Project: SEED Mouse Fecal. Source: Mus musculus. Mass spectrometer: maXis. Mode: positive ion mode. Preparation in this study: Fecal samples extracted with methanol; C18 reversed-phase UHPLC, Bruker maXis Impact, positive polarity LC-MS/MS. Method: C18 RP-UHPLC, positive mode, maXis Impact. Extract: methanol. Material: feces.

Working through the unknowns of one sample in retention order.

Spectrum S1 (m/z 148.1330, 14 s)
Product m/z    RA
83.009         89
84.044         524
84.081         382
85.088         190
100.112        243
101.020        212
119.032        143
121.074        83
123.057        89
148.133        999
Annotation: Tentative composition C7H18NO2+.

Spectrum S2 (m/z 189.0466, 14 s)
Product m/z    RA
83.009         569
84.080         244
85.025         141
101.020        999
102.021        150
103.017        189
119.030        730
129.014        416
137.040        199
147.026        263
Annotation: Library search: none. No formula scored well.

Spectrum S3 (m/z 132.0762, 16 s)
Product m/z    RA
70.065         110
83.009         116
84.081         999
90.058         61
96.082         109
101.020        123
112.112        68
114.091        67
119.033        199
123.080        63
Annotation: Reads as magnesium adduct ion (MgC6H13Na+). This scan alone may not settle the call.

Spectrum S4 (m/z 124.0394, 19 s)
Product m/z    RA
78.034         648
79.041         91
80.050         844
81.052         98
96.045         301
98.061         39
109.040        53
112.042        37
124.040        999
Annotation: Fragment formulas: 96.045 C5H6NO+, 80.050 C5H6N+, 78.034 C5H4N+. [M+H]+ of C6H5NO2, probably nicotinic acid, O=C(O)c1cccnc1. Likely class: Pyridines and derivatives.
Possible structures for C6H5NO2 [M+H]+ (probability): nicotinic acid, O=C(O)c1cccnc1, p=0.89 | not listed, p=0.11

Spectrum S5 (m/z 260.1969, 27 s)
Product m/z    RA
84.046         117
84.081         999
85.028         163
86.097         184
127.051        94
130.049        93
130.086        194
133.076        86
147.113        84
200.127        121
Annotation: Fragments: 130.086 C6H12NO2+, 86.097 C5H12N+, 85.028 C4H5O2+, 84.081 C5H10N+. Likely formula C12H25N3O3 ([M+H]+, ion C12H26N3O3+). Likely class: Carboxylic acids and derivatives.

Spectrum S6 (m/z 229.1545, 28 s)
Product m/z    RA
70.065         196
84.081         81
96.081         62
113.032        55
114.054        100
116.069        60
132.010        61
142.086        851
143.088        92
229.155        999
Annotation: Peaks explained: 142.086 C7H12NO2+, 114.054 C5H8NO2+, 84.081 C5H10N+, 70.065 C4H8N+. Tentatively Tmap, CC(C(=O)N1CCCC1C(=O)[O-])[N+](C)(C)C (C11H21N2O3, [M]+).
Possible structures for C11H20N2O3 [M]+ (probability): Tmap, CC(C(=O)N1CCCC1C(=O)[O-])[N+](C)(C)C, p=0.56 | not listed, p=0.44

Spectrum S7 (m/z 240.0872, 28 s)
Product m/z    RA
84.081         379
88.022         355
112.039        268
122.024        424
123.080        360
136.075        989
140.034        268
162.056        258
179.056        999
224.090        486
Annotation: Peaks explained: 140.034 C6H6NO3+, 136.075 C8H10NO+, 123.080 C8H11O+, 122.024 C6H4NO2+, 112.039 C5H6NO2+, 84.081 C5H10N+. Tentative composition C11H14NO5+.

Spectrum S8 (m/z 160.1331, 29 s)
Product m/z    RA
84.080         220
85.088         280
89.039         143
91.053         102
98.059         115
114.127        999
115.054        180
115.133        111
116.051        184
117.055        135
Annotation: Ion formula C8H18NO2+; adduct and structure open. Likely class: Carboxylic acids and derivatives. This scan alone may not settle the call.

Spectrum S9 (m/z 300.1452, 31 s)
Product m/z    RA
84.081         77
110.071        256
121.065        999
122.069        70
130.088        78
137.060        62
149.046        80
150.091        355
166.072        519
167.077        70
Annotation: Tentative composition C14H22NO6+. This scan alone may not settle the call.

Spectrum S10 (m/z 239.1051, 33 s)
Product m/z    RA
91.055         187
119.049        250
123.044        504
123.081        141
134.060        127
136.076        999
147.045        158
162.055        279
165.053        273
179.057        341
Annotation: Fragments: 136.076 C8H10NO+, 123.044 C7H7O2+. Tentatively Gly-Tyr, NCC(=O)NC(Cc1ccc(O)cc1)C(=O)O or a related isomer (C11H14N2O4, [M+H]+).

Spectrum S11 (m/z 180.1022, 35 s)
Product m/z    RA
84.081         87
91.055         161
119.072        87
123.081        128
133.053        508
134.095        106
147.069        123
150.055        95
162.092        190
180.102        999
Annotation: Likely formula C10H13NO2 ([M+H]+, ion C10H14NO2+). This scan alone may not settle the call.

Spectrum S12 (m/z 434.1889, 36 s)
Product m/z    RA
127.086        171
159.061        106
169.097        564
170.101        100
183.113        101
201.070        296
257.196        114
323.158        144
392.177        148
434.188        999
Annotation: Likely formula C17H31N5O4S2 ([M+H]+, ion C17H32N5O4S2+). This scan alone may not settle the call.

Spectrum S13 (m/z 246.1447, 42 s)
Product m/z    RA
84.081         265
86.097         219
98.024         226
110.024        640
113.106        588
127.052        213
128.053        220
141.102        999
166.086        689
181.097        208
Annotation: Peaks explained: 166.086 C9H12NO2+, 141.102 C7H13N2O+, 113.106 C6H13N2+, 110.024 C5H4NO2+. Tentatively Asn-Leu, CC(C)CC(NC(=O)C(N)CC(N)=O)C(=O)O or a related isomer (C10H19N3O4, [M+H]+). Likely class: Carboxylic acids and derivatives.
Possible structures for C10H19N3O4 [M+H]+ (probability): Asn-Leu, CC(C)CC(NC(=O)C(N)CC(N)=O)C(=O)O, p=0.53 | not listed, p=0.47

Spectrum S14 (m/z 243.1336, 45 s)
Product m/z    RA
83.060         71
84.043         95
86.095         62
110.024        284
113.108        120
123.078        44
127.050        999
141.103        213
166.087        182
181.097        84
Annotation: Peaks explained: 166.087 C9H12NO2+, 141.103 C7H13N2O+, 127.050 C5H7N2O2+, 110.024 C5H4NO2+. Tentative composition C11H19N2O4+.

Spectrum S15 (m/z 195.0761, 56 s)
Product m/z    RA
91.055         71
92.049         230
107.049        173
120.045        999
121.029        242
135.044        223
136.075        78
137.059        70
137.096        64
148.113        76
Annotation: Main product ions: 135.044 C8H7O2+, 121.029 C7H5O2+, 120.045 C7H6NO+, 92.049 C6H6N+. [M+H]+ of C9H10N2O3, probably 4-Aminohippuric acid, Nc1ccc(C(=O)NCC(=O)O)cc1. Likely class: Benzene and substituted derivatives.
Possible structures for C9H10N2O3 [M+H]+ (probability): 4-Aminohippuric acid, Nc1ccc(C(=O)NCC(=O)O)cc1, p=0.78 | not listed, p=0.22

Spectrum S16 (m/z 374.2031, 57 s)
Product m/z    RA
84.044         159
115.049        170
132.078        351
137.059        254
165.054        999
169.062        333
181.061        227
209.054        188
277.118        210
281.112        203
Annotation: Likely formula C15H27N5O6 ([M+H]+, ion C15H28N5O6+). This scan alone may not settle the call.
Possible structures for C15H27N5O6 [M+H]+ (probability): Asn-Gln-Ile, CCC(C)C(NC(=O)C(CCC(N)=O)NC(=O)C(N)CC(N)=O)C(=O)O, p=0.16 | Asn-Gln-Leu, CC(C)CC(NC(=O)C(CCC(N)=O)NC(=O)C(N)CC(N)=O)C(=O)O, p=0.09 | not listed, p=0.75

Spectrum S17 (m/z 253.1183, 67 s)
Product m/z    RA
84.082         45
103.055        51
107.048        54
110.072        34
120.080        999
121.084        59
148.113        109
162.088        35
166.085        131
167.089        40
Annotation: Fragment formulas: 166.085 C9H12NO2+, 148.113 C10H14N+, 120.080 C8H10N+, 107.048 C7H7O+. Tentatively Ser-phe, NC(CO)C(=O)NC(Cc1ccccc1)C(=O)O or a related isomer (C12H16N2O4, [M+H]+). Likely class: Carboxylic acids and derivatives.
Possible structures for C12H16N2O4 [M+H]+ (probability): Ser-phe, NC(CO)C(=O)NC(Cc1ccccc1)C(=O)O, p=0.38 | H-Phe-Ser-OH, NC(Cc1ccccc1)C(=O)NC(CO)C(=O)O, p=0.03 | not listed, p=0.59

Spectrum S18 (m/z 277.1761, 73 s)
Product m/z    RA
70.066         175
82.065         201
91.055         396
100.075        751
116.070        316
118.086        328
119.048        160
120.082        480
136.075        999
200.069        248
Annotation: Likely formula C12H24N2O5 ([M+H]+, ion C12H25N2O5+). Likely class: Carboxylic acids and derivatives. This scan alone may not settle the call.

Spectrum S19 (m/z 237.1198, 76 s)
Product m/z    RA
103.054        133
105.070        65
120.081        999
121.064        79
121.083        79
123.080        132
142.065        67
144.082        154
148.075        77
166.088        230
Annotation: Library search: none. No formula scored well. Small ions: 123.080 C8H11O+.

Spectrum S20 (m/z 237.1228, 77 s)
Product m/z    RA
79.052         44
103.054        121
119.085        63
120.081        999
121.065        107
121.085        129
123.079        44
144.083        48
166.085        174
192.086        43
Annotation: Tentatively Ala-phe, CC(N)C(=O)NC(Cc1ccccc1)C(=O)O or a related isomer (C12H16N2O3, [M+H]+). This scan alone may not settle the call.
Possible structures for C12H16N2O3 [M+H]+ (probability): Ala-phe, CC(N)C(=O)NC(Cc1ccccc1)C(=O)O, p=0.36 | beta-Ala-Phe, NCCC(=O)NC(Cc1ccccc1)C(=O)O, p=0.08 | not listed, p=0.56

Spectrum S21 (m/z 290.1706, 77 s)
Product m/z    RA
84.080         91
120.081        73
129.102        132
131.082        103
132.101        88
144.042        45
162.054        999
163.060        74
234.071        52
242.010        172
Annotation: Peaks explained: 162.054 C9H8NO2+, 131.082 C5H11N2O2+, 129.102 C6H13N2O+, 84.080 C5H10N+. Likely formula C12H23N3O5 ([M+H]+, ion C12H24N3O5+).
Possible structures for C12H23N3O5 [M+H]+ (probability): Ser-Ala-Ile, CCC(C)C(NC(=O)C(C)NC(=O)C(N)CO)C(=O)O, p=0.06 | Ser-Ala-Leu, CC(C)CC(NC(=O)C(C)NC(=O)C(N)CO)C(=O)O, p=0.05 | not listed, p=0.89

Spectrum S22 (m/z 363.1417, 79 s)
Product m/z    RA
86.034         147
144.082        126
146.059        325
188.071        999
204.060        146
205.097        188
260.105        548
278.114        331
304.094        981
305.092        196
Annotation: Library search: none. No formula scored well.

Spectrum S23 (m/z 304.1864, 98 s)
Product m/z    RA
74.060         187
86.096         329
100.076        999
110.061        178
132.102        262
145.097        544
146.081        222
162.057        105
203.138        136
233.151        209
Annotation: Likely formula C13H25N3O5 ([M+H]+, ion C13H26N3O5+). This scan alone may not settle the call.

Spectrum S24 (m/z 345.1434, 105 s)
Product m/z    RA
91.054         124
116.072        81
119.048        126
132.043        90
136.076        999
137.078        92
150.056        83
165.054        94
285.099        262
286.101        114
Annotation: Peaks explained: 136.076 C8H10NO+, 119.048 C8H7O+. Likely Tyr-Tyr, NC(Cc1ccc(O)cc1)C(=O)NC(Cc1ccc(O)cc1)C(=O)O or a close isomer (C18H20N2O5, [M+H]+). Likely class: Carboxylic acids and derivatives.
Possible structures for C18H20N2O5 [M+H]+ (probability): Tyr-Tyr, NC(Cc1ccc(O)cc1)C(=O)NC(Cc1ccc(O)cc1)C(=O)O, p=0.70 | not listed, p=0.30

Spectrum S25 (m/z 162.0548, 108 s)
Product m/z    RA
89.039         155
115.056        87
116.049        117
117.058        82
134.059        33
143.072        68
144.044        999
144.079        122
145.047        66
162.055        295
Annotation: Likely formula C9H7NO2 ([M+H]+, ion C9H8NO2+). This scan alone may not settle the call.
Possible structures for C9H7NO2 [M+H]+ (probability): 2,8-Quinolinediol, O=c1ccc2cccc(O)c2[nH]1, p=0.07 | quinoline-2,6-diol, Oc1ccc2nc(O)ccc2c1, p=0.07 | 2,4-Quinolinediol, Oc1cc(O)c2ccccc2n1, p=0.05 | 1,5-isoquinolinediol, O=c1[nH]ccc2c(O)cccc12, p=0.05 | 7-hydroxy-1H-quinolin-2-one, O=c1ccc2ccc(O)cc2[nH]1, p=0.03 | not listed, p=0.73

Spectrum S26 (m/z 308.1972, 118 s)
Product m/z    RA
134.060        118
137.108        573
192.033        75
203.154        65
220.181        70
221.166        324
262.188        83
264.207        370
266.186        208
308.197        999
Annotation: Likely formula C16H25N3O3 ([M+H]+, ion C16H26N3O3+). Likely class: Carboxylic acids and derivatives. This scan alone may not settle the call.

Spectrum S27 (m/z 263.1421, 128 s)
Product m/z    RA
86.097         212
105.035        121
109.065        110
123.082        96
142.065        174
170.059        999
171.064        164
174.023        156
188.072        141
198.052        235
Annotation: Tentative composition C11H23N2O3S+. This spectrum alone may not be enough to confirm it. Some main peaks are unassigned, so the spectrum may be mixed.

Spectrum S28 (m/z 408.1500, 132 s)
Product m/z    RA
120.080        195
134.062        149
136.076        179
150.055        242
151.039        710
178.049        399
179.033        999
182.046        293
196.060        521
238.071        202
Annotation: Likely formula C16H25NO11 ([M+H]+, ion C16H26NO11+).
Possible structures for C16H25NO11 [M+H]+ (probability): COC1(C(=O)O)CC(O)C(NC(C)=O)C(C(OC(C)=O)C(O)COC(C)=O)O1 (in silico), p=0.07 | COC1(C(=O)O)CC(OC(C)=O)C(NC(C)=O)C(C(O)C(O)COC(C)=O)O1, p=0.03 | not listed, p=0.90

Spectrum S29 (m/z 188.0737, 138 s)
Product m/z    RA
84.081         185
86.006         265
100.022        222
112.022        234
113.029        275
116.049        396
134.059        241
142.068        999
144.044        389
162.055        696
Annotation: Likely formula C8H13NO2S ([M+H]+, ion C8H14NO2S+). Likely class: Carboxylic acids and derivatives.
Possible structures for C8H13NO2S [M+H]+ (probability): 2-butan-2-yl-4,5-dihydro-1,3-thiazole-4-carboxylic acid, CCC(C)C1=NC(C(=O)O)CS1, p=0.45 | CCCCC1=NC(C(=O)O)CS1 (in silico), p=0.05 | CCC1(C)C=NC(C(=O)O)CS1 (in silico), p=0.03 | not listed, p=0.47

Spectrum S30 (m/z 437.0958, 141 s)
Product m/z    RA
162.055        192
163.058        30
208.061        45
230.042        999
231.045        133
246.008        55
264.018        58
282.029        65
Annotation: Fragment formulas: 230.042 C10H9NNaO4+, 162.055 C9H8NO2+. Tentative composition C20H18N2NaO8+.

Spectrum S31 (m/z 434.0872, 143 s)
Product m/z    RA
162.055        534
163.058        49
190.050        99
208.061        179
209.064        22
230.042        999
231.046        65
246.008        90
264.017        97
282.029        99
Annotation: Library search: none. Formula candidates: C15H20N3O10S+ (score 0.38, explains 98%).

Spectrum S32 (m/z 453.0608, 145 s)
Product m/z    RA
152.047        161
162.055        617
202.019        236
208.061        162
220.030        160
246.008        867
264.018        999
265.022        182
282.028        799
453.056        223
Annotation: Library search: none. No formula scored well.

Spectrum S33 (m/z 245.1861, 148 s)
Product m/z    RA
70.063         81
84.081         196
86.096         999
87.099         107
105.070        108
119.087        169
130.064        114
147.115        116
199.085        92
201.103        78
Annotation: Fragment formulas: 86.096 C5H12N+, 84.081 C5H10N+. Likely formula C12H24N2O3 ([M+H]+, ion C12H25N2O3+). Likely class: Carboxylic acids and derivatives.

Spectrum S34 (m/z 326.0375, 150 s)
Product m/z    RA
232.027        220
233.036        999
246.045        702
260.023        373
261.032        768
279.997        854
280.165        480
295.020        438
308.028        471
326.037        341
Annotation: Assigned ions: 308.028 C11H10N5O2S2+, 279.997 C9H6N5O2S2+, 246.045 C10H8N5OS+. [M+H]+ of C11H11N5O3S2, probably Urothion, CSc1c(C(O)CO)sc2nc3nc(N)[nH]c(=O)c3nc12.
Possible structures for C11H11N5O3S2 [M+H]+ (probability): Urothion, CSc1c(C(O)CO)sc2nc3nc(N)[nH]c(=O)c3nc12, p=0.76 | not listed, p=0.24
